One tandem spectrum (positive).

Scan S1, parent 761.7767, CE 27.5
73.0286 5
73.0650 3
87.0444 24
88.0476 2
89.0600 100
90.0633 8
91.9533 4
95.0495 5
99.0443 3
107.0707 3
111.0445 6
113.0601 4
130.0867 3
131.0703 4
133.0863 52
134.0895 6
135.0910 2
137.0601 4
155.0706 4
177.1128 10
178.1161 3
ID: No formula scored well. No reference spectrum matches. RT = 1.2 min

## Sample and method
MS platform: Thermo Q Exactive Orbitrap
This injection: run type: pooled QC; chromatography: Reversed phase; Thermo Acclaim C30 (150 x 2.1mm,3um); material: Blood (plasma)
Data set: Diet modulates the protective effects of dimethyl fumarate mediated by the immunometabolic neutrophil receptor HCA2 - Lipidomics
